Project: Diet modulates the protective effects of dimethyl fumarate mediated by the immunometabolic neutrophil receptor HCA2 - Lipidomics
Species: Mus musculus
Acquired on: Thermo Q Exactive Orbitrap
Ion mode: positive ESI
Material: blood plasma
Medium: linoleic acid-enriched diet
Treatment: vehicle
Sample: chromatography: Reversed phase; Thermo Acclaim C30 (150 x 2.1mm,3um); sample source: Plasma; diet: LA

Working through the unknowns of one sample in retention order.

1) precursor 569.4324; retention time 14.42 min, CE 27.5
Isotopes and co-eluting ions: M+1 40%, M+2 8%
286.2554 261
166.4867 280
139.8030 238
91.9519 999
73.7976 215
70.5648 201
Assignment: The ion is C35H62KO3+. This ion alone may not settle the call. Much of the strong signal is not assigned to this ion.

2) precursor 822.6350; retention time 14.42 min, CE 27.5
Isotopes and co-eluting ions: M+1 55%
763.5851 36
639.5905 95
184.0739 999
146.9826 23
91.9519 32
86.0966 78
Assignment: Probably PC O-40:5, C48H88NO7P, as [M+H]+.
Assigned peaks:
- 86.0966 C5H12N+
- 184.0739 C5H15NO4P+

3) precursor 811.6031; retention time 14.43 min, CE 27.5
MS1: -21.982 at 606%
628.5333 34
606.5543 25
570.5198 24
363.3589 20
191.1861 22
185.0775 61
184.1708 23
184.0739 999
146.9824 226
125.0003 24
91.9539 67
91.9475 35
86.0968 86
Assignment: [M+H]+ of PC 38:4, C46H84NO8P. The selected precursor is its M+1 isotope peak.

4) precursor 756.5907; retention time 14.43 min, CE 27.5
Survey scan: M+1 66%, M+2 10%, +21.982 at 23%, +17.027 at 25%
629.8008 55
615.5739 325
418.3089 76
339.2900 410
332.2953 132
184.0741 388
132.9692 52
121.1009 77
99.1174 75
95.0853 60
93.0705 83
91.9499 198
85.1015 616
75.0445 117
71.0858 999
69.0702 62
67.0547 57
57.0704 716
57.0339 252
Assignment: The ion is C43H83NO7P+. Likely class: Glycerophospholipids. This scan alone may not settle the call.
Assigned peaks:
- 57.0339 C3H5O+
- 57.0704 C4H9+
- 67.0547 C5H7+
- 69.0702 C5H9+
- 71.0858 C5H11+
- 75.0445 C3H7O2+
- 85.1015 C6H13+
- 93.0705 C7H9+
- 95.0853 C7H11+
- 99.1174 C7H15+
- 121.1009 C9H13+
- 132.9692 C3H2O4P+
- 184.0741 C5H15NO4P+
- 332.2953 C22H38NO+
- 339.2900 C21H39O3+
- 418.3089 C22H45NO4P+
- 615.5739 C41H75O3+ loss of C2H8NO4P

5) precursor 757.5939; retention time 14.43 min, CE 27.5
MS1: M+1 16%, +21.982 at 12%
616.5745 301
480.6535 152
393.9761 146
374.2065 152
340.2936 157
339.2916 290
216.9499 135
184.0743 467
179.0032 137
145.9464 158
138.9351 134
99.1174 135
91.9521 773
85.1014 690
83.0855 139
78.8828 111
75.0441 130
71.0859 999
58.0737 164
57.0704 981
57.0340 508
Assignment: Neutral losses: C2H8NO4P to 616.5745. Small ions: 99.1174 C7H15+, 85.1014 C6H13+, 83.0855 C6H11+, 75.0441 C3H7O2+, 71.0859 C5H11+, 57.0704 C4H9+, 57.0340 C3H5O+. Formula: undetermined. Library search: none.

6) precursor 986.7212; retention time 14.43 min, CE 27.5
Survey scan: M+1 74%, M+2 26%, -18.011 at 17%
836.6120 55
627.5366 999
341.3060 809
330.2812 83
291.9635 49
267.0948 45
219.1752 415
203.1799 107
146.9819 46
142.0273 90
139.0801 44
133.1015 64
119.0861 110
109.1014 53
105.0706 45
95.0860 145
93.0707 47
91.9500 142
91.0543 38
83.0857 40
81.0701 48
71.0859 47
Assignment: Small ions: 133.1015 C10H13+, 119.0861 C9H11+, 109.1014 C8H13+, 95.0860 C7H11+. Formula: undetermined. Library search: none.

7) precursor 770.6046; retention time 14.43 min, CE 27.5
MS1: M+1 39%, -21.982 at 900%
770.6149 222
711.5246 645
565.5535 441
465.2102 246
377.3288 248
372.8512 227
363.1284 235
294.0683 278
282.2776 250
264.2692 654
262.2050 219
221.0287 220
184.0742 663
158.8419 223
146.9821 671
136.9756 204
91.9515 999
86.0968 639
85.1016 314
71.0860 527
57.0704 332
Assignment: Ion formula probably C42H86NNaO7P+. Likely class: Glycerophospholipids.
Assigned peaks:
- 57.0704 C4H9+
- 71.0860 C5H11+
- 85.1016 C6H13+
- 86.0968 C5H12N+
- 146.9821 C2H5NaO4P+
- 282.2776 C18H36NO+
- 770.6149 precursor

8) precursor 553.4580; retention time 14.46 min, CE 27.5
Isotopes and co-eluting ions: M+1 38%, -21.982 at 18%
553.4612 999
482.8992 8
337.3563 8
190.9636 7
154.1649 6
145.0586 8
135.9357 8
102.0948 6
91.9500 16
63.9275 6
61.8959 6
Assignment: The ion is C35H62NaO3+. This ion alone may not settle the call.

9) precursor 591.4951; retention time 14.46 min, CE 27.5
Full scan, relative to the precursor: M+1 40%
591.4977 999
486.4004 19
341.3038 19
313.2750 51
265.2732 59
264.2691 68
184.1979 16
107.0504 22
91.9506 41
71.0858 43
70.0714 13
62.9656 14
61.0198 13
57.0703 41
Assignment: The ion is C35H68NaO5+.

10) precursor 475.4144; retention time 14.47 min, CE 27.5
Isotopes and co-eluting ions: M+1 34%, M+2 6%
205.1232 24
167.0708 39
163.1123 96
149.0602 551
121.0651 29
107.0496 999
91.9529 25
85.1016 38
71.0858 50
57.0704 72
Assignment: Likely octadecyl 3-(3-tert-butyl-4-hydroxyphenyl)propanoate, CCCCCCCCCCCCCCCCCCOC(=O)CCc1ccc(O)c(C(C)(C)C)c1 or a close isomer (C31H54O3, [M+H]+). Likely class: Fatty Acyls.
Chance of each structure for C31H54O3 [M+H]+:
- 0.71 octadecyl 3-(3-tert-butyl-4-hydroxyphenyl)propanoate, CCCCCCCCCCCCCCCCCCOC(=O)CCc1ccc(O)c(C(C)(C)C)c1
- 0.04 tetradecyl 3-(3,5-ditert-butyl-4-hydroxyphenyl)propanoate, CCCCCCCCCCCCCCOC(=O)CCc1cc(C(C)(C)C)c(O)c(C(C)(C)C)c1
- 0.25 other
Assigned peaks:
- 57.0704 C4H9+
- 71.0858 C5H11+
- 107.0496 C7H7O+
- 149.0602 C9H9O2+
- 163.1123 C11H15O+

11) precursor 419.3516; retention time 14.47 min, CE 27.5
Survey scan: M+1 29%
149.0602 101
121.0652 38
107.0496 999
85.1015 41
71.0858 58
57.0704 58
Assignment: Ion C27H47O3+, likely [M+H]+ of C27H46O3; structure open. Likely class: Fatty Acyls.
Chance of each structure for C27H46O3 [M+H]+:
- 0.29 octadecyl 3-(4-hydroxyphenyl)propanoate, CCCCCCCCCCCCCCCCCCOC(=O)CCc1ccc(O)cc1
- 0.71 other
Assigned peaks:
- 57.0704 C4H9+
- 71.0858 C5H11+
- 85.1015 C6H13+
- 107.0496 C7H7O+
- 149.0602 C9H9O2+

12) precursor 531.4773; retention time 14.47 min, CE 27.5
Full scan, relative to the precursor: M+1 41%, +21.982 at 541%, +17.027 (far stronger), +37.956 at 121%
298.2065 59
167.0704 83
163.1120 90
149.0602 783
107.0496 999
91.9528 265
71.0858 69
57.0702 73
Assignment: Likely Irganox 1076, CCCCCCCCCCCCCCCCCCOC(=O)CCc1cc(C(C)(C)C)c(O)c(C(C)(C)C)c1 or a close isomer (C35H62O3, [M+H]+). Likely class: Fatty Acyls.
Chance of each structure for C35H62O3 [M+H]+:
- 0.76 Irganox 1076, CCCCCCCCCCCCCCCCCCOC(=O)CCc1cc(C(C)(C)C)c(O)c(C(C)(C)C)c1
- 0.04 octadecyl 3-[3,5-di(butan-2-yl)-4-hydroxyphenyl]propanoate, CCCCCCCCCCCCCCCCCCOC(=O)CCc1cc(C(C)CC)c(O)c(C(C)CC)c1
- 0.20 other
Assigned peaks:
- 57.0702 C4H9+
- 71.0858 C5H11+
- 107.0496 C7H7O+
- 149.0602 C9H9O2+
- 163.1120 C11H15O+
- 167.0704 C9H11O3+

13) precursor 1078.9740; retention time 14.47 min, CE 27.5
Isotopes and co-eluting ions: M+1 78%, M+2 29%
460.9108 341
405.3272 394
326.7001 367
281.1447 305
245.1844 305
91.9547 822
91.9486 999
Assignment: The ion is C70H128NO6+. This ion alone may not settle the call. Much of the strong signal is not assigned to this ion.

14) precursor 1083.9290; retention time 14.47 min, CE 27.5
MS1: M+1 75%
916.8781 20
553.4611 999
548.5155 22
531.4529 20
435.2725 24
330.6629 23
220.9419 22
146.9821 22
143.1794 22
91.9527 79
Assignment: Ion formula probably C70H124NaO6+. This ion alone may not settle the call. Much of the strong signal is not assigned to this ion.

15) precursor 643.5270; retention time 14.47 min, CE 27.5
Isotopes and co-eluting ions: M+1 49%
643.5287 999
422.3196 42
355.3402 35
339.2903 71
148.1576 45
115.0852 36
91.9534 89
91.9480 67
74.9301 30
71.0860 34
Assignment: Ion formula probably C39H72NaO5+. This ion alone may not settle the call.
